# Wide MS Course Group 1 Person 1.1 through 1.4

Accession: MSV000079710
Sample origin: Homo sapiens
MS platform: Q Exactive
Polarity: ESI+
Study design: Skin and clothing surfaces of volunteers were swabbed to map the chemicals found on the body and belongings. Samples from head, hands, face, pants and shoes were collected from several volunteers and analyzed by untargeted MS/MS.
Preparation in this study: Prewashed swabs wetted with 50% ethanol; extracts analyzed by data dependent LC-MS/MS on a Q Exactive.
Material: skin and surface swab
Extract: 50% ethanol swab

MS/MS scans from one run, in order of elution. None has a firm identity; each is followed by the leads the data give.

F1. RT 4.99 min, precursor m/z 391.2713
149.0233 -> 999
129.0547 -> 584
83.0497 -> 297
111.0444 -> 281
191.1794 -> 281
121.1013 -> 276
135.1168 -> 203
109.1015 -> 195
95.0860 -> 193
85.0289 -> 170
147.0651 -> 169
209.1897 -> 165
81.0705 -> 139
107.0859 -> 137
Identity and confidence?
Low-mass fragments fit 135.1168 C10H15+, 129.0547 C6H9O3+, 121.1013 C9H13+, 111.0444 C6H7O2+, 109.1015 C8H13+, 107.0859 C8H11+, 95.0860 C7H11+, 85.0289 C4H5O2+, 83.0497 C5H7O+, 81.0705 C6H9+.

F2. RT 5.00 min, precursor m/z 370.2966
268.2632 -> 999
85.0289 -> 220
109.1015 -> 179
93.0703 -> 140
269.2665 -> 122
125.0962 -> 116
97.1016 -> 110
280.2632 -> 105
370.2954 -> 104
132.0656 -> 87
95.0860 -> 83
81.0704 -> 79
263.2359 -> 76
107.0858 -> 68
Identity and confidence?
Best ion formula, uncertain: C21H40NO4+.
Peak formulas, by exact mass: 81.0704 = C6H9+; 85.0289 = C4H5O2+; 93.0703 = C7H9+; 95.0860 = C7H11+; 97.1016 = C7H13+; 107.0858 = C8H11+; 109.1015 = C8H13+; 125.0962 = C8H13O+; 132.0656 = C5H10NO3+; 263.2359 = C18H31O+; 268.2632 = C17H34NO+; 280.2632 = C18H34NO+; 370.2954 = C21H40NO4+ precursor

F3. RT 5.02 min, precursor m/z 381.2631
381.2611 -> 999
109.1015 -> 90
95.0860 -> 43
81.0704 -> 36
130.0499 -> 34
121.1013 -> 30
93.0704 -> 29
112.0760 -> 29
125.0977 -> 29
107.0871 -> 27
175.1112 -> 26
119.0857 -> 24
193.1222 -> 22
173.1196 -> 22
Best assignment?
Low-mass fragments fit 130.0499 C5H8NO3+, 121.1013 C9H13+, 119.0857 C9H11+, 112.0760 C6H10NO+, 109.1015 C8H13+, 95.0860 C7H11+, 93.0704 C7H9+, 81.0704 C6H9+.

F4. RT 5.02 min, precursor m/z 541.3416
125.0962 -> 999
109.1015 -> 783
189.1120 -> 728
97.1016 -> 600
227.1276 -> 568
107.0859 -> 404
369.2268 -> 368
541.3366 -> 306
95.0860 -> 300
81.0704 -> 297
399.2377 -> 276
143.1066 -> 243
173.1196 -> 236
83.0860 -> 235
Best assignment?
Low-mass fragments fit 125.0962 C8H13O+, 109.1015 C8H13+, 107.0859 C8H11+, 97.1016 C7H13+, 95.0860 C7H11+, 83.0860 C6H11+, 81.0704 C6H9+.

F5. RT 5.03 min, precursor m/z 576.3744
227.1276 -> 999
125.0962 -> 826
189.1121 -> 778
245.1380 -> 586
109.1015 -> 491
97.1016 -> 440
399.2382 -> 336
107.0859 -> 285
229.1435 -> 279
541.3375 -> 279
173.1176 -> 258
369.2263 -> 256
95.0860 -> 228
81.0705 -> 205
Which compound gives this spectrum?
Best ion formula, uncertain: C29H54NO10+.
Peak formulas, by exact mass: 81.0705 = C6H9+; 95.0860 = C7H11+; 97.1016 = C7H13+; 107.0859 = C8H11+; 109.1015 = C8H13+; 125.0962 = C8H13O+; 173.1176 = C9H17O3+; 189.1121 = C9H17O4+; 227.1276 = C12H19O4+; 229.1435 = C12H21O4+; 245.1380 = C12H21O5+; 369.2263 = C20H33O6+; 399.2382 = C21H35O7+; 541.3375 = C29H49O9+

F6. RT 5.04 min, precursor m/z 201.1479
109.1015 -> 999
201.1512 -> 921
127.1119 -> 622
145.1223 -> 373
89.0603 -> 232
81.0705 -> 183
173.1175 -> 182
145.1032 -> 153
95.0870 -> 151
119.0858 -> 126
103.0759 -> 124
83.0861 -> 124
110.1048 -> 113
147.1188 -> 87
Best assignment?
Candidate ion formulas, none certain: C11H21O3+ (score 0.49, explains 70%). Losses from the precursor: C2H4 to 173.1175. Low-mass fragments fit 173.1175 C9H17O3+, 127.1119 C8H15O+, 109.1015 C8H13+, 103.0759 C5H11O2+, 89.0603 C4H9O2+, 83.0861 C6H11+, 81.0705 C6H9+. Possible markers: 89.0603 (polyethylene glycol unit).

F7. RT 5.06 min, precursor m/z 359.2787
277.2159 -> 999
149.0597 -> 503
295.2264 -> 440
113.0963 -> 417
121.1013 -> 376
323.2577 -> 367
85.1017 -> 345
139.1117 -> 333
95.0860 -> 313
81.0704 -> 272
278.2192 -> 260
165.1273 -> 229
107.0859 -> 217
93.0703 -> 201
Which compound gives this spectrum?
A weak lead: FA 18:1;O3 ethyl ester, C20H38O5, [M+H]+.
Peak formulas, by exact mass: 81.0704 = C6H9+; 85.1017 = C6H13+; 93.0703 = C7H9+; 95.0860 = C7H11+; 107.0859 = C8H11+; 113.0963 = C7H13O+; 121.1013 = C9H13+; 139.1117 = C9H15O+; 149.0597 = C9H9O2+; 165.1273 = C11H17O+; 277.2159 = C18H29O2+; 295.2264 = C18H31O3+; 323.2577 = C20H35O3+

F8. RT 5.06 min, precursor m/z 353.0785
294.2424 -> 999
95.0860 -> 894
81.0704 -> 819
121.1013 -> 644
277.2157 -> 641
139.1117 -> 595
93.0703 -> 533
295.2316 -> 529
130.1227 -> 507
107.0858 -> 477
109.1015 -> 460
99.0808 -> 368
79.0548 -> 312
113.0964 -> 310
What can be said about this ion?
Best ion formula, uncertain: C18H18KO5+. This ion alone may not settle the call.
Peak formulas, by exact mass: 79.0548 = C6H7+; 81.0704 = C6H9+; 93.0703 = C7H9+; 95.0860 = C7H11+; 99.0808 = C6H11O+; 107.0858 = C8H11+; 109.1015 = C8H13+; 113.0964 = C7H13O+; 121.1013 = C9H13+

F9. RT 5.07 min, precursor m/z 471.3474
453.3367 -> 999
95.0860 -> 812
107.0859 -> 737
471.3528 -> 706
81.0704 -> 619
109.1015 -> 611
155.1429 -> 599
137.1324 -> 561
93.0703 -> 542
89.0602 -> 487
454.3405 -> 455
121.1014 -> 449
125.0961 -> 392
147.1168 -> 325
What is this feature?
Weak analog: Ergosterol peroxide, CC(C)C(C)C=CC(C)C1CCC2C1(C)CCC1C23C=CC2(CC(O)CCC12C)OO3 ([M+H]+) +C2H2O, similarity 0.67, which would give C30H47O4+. Losses from the precursor: H2O to 453.3367. Low-mass fragments fit 147.1168 C11H15+, 137.1324 C10H17+, 125.0961 C8H13O+, 121.1014 C9H13+, 109.1015 C8H13+, 107.0859 C8H11+, 95.0860 C7H11+, 93.0703 C7H9+, 89.0602 C4H9O2+, 81.0704 C6H9+. Possible markers: 89.0602 (polyethylene glycol unit).

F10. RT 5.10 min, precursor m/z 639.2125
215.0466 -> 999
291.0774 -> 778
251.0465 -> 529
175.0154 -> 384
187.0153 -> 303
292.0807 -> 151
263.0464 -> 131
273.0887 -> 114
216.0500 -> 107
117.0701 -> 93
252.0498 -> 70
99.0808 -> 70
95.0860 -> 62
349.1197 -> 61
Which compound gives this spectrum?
Low-mass fragments fit 117.0701 C9H9+, 99.0808 C6H11O+, 95.0860 C7H11+.

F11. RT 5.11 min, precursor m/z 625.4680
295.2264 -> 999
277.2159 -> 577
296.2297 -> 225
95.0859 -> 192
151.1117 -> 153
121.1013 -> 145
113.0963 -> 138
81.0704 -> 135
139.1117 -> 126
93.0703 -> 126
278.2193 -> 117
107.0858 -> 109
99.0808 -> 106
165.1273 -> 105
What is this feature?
Best ion formula, uncertain: C36H65O8+. This ion alone may not settle the call.
Peak formulas, by exact mass: 81.0704 = C6H9+; 93.0703 = C7H9+; 95.0859 = C7H11+; 99.0808 = C6H11O+; 107.0858 = C8H11+; 113.0963 = C7H13O+; 121.1013 = C9H13+; 139.1117 = C9H15O+; 151.1117 = C10H15O+; 165.1273 = C11H17O+; 277.2159 = C18H29O2+; 295.2264 = C18H31O3+

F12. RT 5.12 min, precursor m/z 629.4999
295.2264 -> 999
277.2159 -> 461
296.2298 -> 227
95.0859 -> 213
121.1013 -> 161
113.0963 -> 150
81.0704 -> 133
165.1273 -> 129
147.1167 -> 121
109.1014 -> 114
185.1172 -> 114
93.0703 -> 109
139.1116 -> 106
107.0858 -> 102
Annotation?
Candidate ion formulas, none certain: C36H69O8+ (score 0.70, explains 90%); C37H65N4O4+ (score 0.19, explains 94%). Top candidate: [M+H]+ of C36H68O8. Assuming C36H69O8+: fragments: 295.2264 C18H31O3+, 277.2159 C18H29O2+, 185.1172 C10H17O3+, 165.1273 C11H17O+, 147.1167 C11H15+, 139.1116 C9H15O+, 121.1013 C9H13+, 113.0963 C7H13O+, 109.1014 C8H13+, 107.0858 C8H11+, 95.0859 C7H11+, 93.0703 C7H9+, 81.0704 C6H9+.

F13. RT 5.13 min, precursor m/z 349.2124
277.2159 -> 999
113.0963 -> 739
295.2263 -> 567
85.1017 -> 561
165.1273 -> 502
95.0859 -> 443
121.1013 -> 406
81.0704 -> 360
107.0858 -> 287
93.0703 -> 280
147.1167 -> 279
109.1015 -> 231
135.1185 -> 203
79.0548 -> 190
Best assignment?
Low-mass fragments fit 147.1167 C11H15+, 121.1013 C9H13+, 113.0963 C7H13O+, 109.1015 C8H13+, 107.0858 C8H11+, 95.0859 C7H11+, 93.0703 C7H9+, 85.1017 C6H13+, 81.0704 C6H9+, 79.0548 C6H7+.

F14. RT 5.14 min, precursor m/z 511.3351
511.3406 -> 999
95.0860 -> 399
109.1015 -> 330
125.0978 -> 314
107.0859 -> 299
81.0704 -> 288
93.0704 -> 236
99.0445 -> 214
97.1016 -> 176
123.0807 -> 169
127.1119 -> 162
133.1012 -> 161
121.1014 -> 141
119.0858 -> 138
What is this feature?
Low-mass fragments fit 133.1012 C10H13+, 127.1119 C8H15O+, 123.0807 C8H11O+, 121.1014 C9H13+, 119.0858 C9H11+, 109.1015 C8H13+, 107.0859 C8H11+, 99.0445 C5H7O2+, 97.1016 C7H13+, 95.0860 C7H11+, 93.0704 C7H9+, 81.0704 C6H9+.

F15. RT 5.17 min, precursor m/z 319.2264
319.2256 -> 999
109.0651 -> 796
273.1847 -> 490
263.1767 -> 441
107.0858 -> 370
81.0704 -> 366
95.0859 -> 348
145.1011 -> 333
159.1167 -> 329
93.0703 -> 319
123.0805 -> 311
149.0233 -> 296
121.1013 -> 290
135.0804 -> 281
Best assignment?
Losses from the precursor: C2H6O to 273.1847. Low-mass fragments fit 159.1167 C12H15+, 145.1011 C11H13+, 123.0805 C8H11O+, 121.1013 C9H13+, 109.0651 C7H9O+, 107.0858 C8H11+, 95.0859 C7H11+, 93.0703 C7H9+, 81.0704 C6H9+.

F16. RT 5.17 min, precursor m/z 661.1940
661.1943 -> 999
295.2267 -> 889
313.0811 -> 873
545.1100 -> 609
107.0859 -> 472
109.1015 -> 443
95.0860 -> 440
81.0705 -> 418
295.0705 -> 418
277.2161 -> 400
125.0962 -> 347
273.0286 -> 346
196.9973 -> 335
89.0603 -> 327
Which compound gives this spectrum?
Low-mass fragments fit 125.0962 C8H13O+, 109.1015 C8H13+, 107.0859 C8H11+, 95.0860 C7H11+, 89.0603 C4H9O2+, 81.0705 C6H9+. Possible markers: 89.0603 (polyethylene glycol unit).

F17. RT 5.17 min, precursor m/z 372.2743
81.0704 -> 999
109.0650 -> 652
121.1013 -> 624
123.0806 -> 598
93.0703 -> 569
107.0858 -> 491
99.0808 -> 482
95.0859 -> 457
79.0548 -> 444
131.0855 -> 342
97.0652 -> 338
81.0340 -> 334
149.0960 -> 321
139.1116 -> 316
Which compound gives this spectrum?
Likely formula C20H34O5 ([M+NH4]+, ion C20H38NO5+).
Peak formulas, by exact mass: 79.0548 = C6H7+; 81.0340 = C5H5O+; 81.0704 = C6H9+; 93.0703 = C7H9+; 95.0859 = C7H11+; 97.0652 = C6H9O+; 99.0808 = C6H11O+; 107.0858 = C8H11+; 109.0650 = C7H9O+; 121.1013 = C9H13+; 123.0806 = C8H11O+; 131.0855 = C10H11+; 139.1116 = C9H15O+; 149.0960 = C10H13O+
Chance of each structure for C20H34O5 [M+NH4]+: 0.19 CCOC(=O)CCCCCCCC1OC1CC1OC1CC1OC1CC; 0.81 something else

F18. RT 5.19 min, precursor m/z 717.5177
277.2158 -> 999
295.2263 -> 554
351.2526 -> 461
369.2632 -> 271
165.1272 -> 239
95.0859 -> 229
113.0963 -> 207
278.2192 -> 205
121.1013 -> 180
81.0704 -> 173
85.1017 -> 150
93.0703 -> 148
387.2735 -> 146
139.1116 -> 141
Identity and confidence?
Candidate ion formulas, none certain: C38H74N2O8P+ (score 0.36, explains 96%). Low-mass fragments fit 121.1013 C9H13+, 113.0963 C7H13O+, 95.0859 C7H11+, 93.0703 C7H9+, 85.1017 C6H13+, 81.0704 C6H9+.

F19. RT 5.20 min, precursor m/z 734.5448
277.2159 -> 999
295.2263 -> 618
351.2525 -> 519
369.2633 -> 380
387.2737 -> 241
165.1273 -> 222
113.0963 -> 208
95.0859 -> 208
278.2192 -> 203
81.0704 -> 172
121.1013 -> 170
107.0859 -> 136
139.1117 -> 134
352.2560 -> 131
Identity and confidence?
Low-mass fragments fit 121.1013 C9H13+, 113.0963 C7H13O+, 107.0859 C8H11+, 95.0859 C7H11+, 81.0704 C6H9+.

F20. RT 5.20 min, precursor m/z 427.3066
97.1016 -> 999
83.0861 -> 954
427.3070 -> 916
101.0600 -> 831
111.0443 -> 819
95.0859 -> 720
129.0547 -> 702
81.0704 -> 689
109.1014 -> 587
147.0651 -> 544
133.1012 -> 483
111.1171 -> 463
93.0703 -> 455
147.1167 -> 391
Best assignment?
Best ion formula, uncertain: C24H43O6+.
Peak formulas, by exact mass: 81.0704 = C6H9+; 83.0861 = C6H11+; 93.0703 = C7H9+; 95.0859 = C7H11+; 97.1016 = C7H13+; 101.0600 = C5H9O2+; 109.1014 = C8H13+; 111.0443 = C6H7O2+; 111.1171 = C8H15+; 129.0547 = C6H9O3+; 133.1012 = C10H13+; 147.0651 = C6H11O4+; 147.1167 = C11H15+; 427.3070 = C24H43O6+ precursor
Chance of each structure for C24H42O6 [M+H]+: 0.10 12-(5-carboxypentanoyloxy)octadec-9-enoic acid, CCCCCCC(CC=CCCCCCCCC(=O)O)OC(=O)CCCCC(=O)O; 0.90 something else

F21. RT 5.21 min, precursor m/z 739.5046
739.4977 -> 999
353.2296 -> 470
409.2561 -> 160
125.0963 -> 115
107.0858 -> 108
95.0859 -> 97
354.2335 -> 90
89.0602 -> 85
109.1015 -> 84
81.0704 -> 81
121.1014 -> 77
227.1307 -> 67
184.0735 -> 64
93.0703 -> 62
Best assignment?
Low-mass fragments fit 125.0963 C8H13O+, 121.1014 C9H13+, 109.1015 C8H13+, 107.0858 C8H11+, 95.0859 C7H11+, 93.0703 C7H9+, 89.0602 C4H9O2+, 81.0704 C6H9+. Possible markers: 89.0602 (polyethylene glycol unit).

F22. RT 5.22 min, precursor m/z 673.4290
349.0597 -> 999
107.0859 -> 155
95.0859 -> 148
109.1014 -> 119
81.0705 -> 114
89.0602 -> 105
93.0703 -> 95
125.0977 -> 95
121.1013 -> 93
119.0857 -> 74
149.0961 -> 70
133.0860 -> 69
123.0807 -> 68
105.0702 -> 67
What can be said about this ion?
Low-mass fragments fit 149.0961 C10H13O+, 133.0860 C6H13O3+, 123.0807 C8H11O+, 121.1013 C9H13+, 119.0857 C9H11+, 109.1014 C8H13+, 107.0859 C8H11+, 105.0702 C8H9+, 95.0859 C7H11+, 93.0703 C7H9+, 89.0602 C4H9O2+, 81.0705 C6H9+.

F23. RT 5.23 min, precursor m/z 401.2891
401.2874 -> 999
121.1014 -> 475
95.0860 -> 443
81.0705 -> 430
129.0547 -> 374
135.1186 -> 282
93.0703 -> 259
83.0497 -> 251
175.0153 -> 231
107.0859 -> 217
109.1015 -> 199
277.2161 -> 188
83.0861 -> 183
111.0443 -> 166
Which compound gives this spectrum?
Candidate ion formulas, none certain: C22H41O6+ (score 0.55, explains 81%). Top candidate: [M+H]+ of C22H40O6. Assuming C22H41O6+: fragments: 129.0547 C6H9O3+, 121.1014 C9H13+, 111.0443 C6H7O2+, 109.1015 C8H13+, 107.0859 C8H11+, 95.0860 C7H11+, 93.0703 C7H9+, 83.0861 C6H11+, 83.0497 C5H7O+, 81.0705 C6H9+.

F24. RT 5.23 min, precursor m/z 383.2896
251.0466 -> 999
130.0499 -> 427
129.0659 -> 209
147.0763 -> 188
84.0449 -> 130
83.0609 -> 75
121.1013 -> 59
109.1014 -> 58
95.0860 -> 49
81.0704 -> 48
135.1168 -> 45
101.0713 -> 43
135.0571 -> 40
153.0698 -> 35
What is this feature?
Low-mass fragments fit 147.0763 C5H11N2O3+, 130.0499 C5H8NO3+, 129.0659 C5H9N2O2+, 121.1013 C9H13+, 109.1014 C8H13+, 84.0449 C4H6NO+, 83.0609 C4H7N2+.

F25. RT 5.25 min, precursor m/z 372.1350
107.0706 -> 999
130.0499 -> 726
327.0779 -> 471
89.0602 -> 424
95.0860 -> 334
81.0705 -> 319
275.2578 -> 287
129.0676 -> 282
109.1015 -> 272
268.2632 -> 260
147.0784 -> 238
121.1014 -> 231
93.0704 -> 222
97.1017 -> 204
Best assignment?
Candidate ion formulas, none certain: C19H19FN3O4+ (score 0.40, explains 82%). Losses from the precursor: C2H7N to 327.0779. Low-mass fragments fit 130.0499 C5H8NO3+, 121.1014 C9H13+, 109.1015 C8H13+, 107.0706 C4H11O3+, 97.1017 C7H13+, 95.0860 C7H11+, 93.0704 C7H9+, 89.0602 C4H9O2+, 81.0705 C6H9+. Possible markers: 89.0602 (polyethylene glycol unit).

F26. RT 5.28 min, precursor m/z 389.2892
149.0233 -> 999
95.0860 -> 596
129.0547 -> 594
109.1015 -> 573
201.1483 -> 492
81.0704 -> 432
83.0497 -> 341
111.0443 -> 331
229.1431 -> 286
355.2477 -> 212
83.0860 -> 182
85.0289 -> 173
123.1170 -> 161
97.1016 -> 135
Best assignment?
Best ion formula, uncertain: C21H41O6+.
Peak formulas, by exact mass: 81.0704 = C6H9+; 83.0497 = C5H7O+; 83.0860 = C6H11+; 85.0289 = C4H5O2+; 95.0860 = C7H11+; 97.1016 = C7H13+; 109.1015 = C8H13+; 111.0443 = C6H7O2+; 123.1170 = C9H15+; 129.0547 = C6H9O3+; 201.1483 = C11H21O3+; 229.1431 = C12H21O4+; 355.2477 = C20H35O5+

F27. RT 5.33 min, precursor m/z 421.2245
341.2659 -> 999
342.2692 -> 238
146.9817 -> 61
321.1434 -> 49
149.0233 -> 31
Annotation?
Likely 2-[2-(2-dodecoxyethoxy)ethoxy]ethyl hydrogen sulfate, CCCCCCCCCCCCOCCOCCOCCOS(=O)(=O)O or a close isomer (C18H38O7S, [M+Na]+).
Peak formulas, by exact mass: 341.2659 = C18H38NaO4+
Chance of each structure for C18H38O7S [M+Na]+: 0.73 2-[2-(2-dodecoxyethoxy)ethoxy]ethyl hydrogen sulfate, CCCCCCCCCCCCOCCOCCOCCOS(=O)(=O)O; 0.27 something else

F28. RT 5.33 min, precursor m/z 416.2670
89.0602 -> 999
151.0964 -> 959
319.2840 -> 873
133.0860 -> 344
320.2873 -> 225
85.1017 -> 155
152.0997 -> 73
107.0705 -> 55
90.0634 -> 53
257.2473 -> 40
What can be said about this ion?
Likely 2-[2-(2-dodecoxyethoxy)ethoxy]ethyl hydrogen sulfate, CCCCCCCCCCCCOCCOCCOCCOS(=O)(=O)O or a close isomer (C18H38O7S, [M+NH4]+). Likely class: Organic sulfuric acids and derivatives.
Peak formulas, by exact mass: 85.1017 = C6H13+; 89.0602 = C4H9O2+; 107.0705 = C4H11O3+; 133.0860 = C6H13O3+; 151.0964 = C6H15O4+; 257.2473 = C16H33O2+; 319.2840 = C18H39O4+
Chance of each structure for C18H38O7S [M+NH4]+: 0.70 2-[2-(2-dodecoxyethoxy)ethoxy]ethyl hydrogen sulfate, CCCCCCCCCCCCOCCOCCOCCOS(=O)(=O)O; 0.30 something else

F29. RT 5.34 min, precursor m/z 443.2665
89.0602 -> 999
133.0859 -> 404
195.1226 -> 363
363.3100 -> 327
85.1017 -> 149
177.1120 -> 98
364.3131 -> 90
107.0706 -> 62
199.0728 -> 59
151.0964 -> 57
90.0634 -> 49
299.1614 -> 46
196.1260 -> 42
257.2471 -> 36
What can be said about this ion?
Likely CCCCCCCCCCCCOCCOCCOCCOCCOS(=O)(=O)O or a close isomer (C20H42O8S, [M+H]+).
Peak formulas, by exact mass: 85.1017 = C6H13+; 89.0602 = C4H9O2+; 107.0706 = C4H11O3+; 133.0859 = C6H13O3+; 151.0964 = C6H15O4+; 177.1120 = C8H17O4+; 195.1226 = C8H19O5+; 363.3100 = C20H43O5+
Chance of each structure for C20H42O8S [M+H]+: 0.73 CCCCCCCCCCCCOCCOCCOCCOCCOS(=O)(=O)O; 0.27 something else
